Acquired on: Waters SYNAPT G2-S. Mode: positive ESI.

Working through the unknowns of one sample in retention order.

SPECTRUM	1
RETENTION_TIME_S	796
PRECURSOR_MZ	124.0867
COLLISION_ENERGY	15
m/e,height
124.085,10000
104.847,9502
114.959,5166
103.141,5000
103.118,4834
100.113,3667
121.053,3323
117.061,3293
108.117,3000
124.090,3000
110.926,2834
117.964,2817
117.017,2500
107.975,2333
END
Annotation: Ion formula probably C6H10N3+. May be an in-source fragment. Some main peaks are unassigned, so the spectrum may be mixed.

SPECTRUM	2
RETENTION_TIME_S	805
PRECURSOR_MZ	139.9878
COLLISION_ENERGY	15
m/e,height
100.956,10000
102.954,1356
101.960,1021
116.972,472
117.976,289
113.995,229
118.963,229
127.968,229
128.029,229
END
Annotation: Reads as inorganic or metal-containing ion. (p = 0.80) The spectrum may be mixed.

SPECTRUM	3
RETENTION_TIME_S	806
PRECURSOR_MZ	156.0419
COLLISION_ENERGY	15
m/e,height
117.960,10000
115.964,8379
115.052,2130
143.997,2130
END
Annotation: Ion formula probably C5H11KNO2+. This ion alone may not settle the call. Some main peaks are unassigned, so the spectrum may be mixed.

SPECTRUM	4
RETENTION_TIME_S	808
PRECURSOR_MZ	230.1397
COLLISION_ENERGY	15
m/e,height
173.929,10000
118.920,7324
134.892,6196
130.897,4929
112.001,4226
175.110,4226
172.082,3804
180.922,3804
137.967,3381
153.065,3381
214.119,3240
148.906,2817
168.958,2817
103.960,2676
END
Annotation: Ion formula probably C12H16N5+. This ion alone may not settle the call. Some main peaks are unassigned, so the spectrum may be mixed.

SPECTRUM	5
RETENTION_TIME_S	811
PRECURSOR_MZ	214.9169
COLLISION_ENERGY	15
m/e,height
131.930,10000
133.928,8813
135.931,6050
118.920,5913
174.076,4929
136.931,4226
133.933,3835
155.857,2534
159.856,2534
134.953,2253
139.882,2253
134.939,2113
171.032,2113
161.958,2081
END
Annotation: Reads as inorganic or metal-containing ion. A better scan would help confirm this. (p = 0.78)

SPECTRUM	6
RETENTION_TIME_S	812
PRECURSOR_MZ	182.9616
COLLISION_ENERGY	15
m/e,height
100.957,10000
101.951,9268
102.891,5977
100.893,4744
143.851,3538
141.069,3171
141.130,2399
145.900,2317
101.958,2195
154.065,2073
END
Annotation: Reads as inorganic or metal-containing ion. A better scan would help confirm this. (p = 0.78)

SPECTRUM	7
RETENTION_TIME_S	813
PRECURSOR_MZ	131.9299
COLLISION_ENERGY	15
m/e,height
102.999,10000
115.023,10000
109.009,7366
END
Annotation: Reads as inorganic or metal-containing ion. A better scan would help confirm this. (p = 0.78)

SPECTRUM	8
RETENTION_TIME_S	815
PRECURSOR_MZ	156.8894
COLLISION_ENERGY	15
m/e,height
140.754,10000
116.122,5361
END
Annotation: Reads as inorganic or metal-containing ion. A better scan would help confirm this. (p = 0.78)

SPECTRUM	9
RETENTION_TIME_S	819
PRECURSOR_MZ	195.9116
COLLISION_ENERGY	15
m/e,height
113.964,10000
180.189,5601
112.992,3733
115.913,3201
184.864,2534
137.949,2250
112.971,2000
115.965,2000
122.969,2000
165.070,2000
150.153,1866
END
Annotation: Reads as inorganic or metal-containing ion. A better scan would help confirm this. (p = 0.78)

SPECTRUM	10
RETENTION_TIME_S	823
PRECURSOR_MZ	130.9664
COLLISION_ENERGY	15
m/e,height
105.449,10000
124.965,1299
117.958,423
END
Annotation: Reads as inorganic or metal-containing ion. (p = 0.80) The spectrum may be mixed.

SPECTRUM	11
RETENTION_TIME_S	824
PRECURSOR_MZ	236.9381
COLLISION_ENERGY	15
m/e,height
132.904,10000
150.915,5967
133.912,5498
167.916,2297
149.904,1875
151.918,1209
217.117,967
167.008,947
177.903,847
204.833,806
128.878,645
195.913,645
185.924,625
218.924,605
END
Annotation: Reads as inorganic or metal-containing ion. (p = 0.80)

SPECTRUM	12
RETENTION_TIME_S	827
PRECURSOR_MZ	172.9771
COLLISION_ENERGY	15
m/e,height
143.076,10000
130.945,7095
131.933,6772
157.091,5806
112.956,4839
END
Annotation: Reads as inorganic or metal-containing ion. A better scan would help confirm this. (p = 0.78) The spectrum may be mixed.

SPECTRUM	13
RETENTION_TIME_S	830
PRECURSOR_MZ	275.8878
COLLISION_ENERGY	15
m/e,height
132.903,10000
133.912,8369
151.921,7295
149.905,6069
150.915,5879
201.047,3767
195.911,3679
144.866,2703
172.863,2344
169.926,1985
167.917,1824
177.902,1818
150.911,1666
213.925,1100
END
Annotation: Reads as inorganic or metal-containing ion. A better scan would help confirm this. (p = 0.78)

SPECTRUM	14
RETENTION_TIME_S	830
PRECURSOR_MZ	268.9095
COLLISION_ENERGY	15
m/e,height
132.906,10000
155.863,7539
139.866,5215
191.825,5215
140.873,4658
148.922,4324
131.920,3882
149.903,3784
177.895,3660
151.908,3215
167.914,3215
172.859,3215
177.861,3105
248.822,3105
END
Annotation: Mass differences fit C5H7NO3 to 139.866.

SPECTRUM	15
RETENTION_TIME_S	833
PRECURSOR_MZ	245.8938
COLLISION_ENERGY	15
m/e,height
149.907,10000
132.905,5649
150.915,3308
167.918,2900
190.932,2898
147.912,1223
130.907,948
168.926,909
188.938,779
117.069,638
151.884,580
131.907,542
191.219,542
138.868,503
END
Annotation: Reads as inorganic or metal-containing ion. (p = 0.80)

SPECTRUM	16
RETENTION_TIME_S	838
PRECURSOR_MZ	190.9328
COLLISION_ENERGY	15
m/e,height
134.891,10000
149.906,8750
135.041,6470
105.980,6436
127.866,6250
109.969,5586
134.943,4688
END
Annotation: Reads as inorganic or metal-containing ion. A better scan would help confirm this. (p = 0.78)

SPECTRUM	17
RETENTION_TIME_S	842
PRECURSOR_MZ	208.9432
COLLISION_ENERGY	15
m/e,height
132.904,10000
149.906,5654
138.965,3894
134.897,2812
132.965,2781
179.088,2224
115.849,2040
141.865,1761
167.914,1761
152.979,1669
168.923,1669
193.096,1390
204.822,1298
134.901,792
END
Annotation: Reads as inorganic or metal-containing ion. A better scan would help confirm this. (p = 0.78)

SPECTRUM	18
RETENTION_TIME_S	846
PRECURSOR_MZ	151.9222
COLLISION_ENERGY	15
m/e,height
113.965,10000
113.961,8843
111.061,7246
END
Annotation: Reads as inorganic or metal-containing ion. A better scan would help confirm this. (p = 0.78)

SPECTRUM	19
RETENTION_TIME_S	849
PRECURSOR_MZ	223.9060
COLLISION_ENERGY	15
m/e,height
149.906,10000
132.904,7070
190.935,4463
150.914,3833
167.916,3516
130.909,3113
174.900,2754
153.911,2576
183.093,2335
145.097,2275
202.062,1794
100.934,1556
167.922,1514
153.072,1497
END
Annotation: Reads as inorganic or metal-containing ion. A better scan would help confirm this. (p = 0.78)

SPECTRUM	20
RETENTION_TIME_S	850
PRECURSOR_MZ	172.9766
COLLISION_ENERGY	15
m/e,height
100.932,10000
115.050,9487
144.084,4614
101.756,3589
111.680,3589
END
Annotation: Reads as inorganic or metal-containing ion. A better scan would help confirm this. (p = 0.77) The spectrum may be mixed.

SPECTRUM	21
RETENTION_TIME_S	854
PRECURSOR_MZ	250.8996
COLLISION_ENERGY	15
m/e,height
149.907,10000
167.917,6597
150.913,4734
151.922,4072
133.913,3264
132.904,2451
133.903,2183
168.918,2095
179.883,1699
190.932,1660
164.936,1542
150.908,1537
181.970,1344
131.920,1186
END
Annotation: Reads as inorganic or metal-containing ion. A better scan would help confirm this. (p = 0.78) The spectrum may be mixed.

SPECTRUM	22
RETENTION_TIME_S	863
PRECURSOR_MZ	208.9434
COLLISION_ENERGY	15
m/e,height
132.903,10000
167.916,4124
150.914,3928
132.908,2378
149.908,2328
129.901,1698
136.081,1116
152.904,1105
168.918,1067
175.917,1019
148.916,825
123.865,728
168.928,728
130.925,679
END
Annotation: Reads as inorganic or metal-containing ion. A better scan would help confirm this. (p = 0.76)

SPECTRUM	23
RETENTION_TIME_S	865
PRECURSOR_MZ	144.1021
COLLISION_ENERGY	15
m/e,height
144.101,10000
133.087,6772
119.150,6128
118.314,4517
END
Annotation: Ion formula probably C7H14NO2+. A better scan would help confirm this. Some main peaks are unassigned, so the spectrum may be mixed.

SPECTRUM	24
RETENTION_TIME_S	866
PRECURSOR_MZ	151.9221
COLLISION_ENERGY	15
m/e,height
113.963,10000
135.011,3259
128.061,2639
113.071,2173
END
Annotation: Reads as inorganic or metal-containing ion. A better scan would help confirm this. (p = 0.78)

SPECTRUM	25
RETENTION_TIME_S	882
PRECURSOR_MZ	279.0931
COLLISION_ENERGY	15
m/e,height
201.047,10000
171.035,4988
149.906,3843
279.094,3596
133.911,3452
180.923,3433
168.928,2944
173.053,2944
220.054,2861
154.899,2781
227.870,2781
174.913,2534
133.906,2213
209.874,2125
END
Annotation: Mass differences fit C6H6 to 201.047. [M+H]+ of C18H15OP; best candidate, uncertain: Triphenylphosphine oxide, O=P(c1ccccc1)(c1ccccc1)c1ccccc1. Some main peaks are unassigned, so the spectrum may be mixed. The spectrum may be mixed.

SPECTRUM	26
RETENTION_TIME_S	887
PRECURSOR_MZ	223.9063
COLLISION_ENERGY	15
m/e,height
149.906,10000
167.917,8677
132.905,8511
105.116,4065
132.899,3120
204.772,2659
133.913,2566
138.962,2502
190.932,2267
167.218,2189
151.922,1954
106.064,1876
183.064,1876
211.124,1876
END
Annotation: Reads as inorganic or metal-containing ion. A better scan would help confirm this. (p = 0.78)

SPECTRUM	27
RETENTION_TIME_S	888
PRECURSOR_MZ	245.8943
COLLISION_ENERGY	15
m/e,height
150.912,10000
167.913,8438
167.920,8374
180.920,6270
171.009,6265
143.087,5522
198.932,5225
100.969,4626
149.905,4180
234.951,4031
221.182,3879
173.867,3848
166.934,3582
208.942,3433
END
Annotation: Reads as inorganic or metal-containing ion. A better scan would help confirm this. (p = 0.78)

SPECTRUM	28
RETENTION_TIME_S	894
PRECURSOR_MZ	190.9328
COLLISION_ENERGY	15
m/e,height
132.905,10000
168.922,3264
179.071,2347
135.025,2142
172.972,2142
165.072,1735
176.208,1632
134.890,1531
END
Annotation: Reads as inorganic or metal-containing ion. A better scan would help confirm this. (p = 0.78)

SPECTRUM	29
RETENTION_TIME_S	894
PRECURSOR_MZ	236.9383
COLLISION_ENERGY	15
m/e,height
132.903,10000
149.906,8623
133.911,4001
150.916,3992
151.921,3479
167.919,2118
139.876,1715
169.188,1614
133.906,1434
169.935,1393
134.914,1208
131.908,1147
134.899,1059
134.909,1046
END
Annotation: Reads as inorganic or metal-containing ion. (p = 0.80)
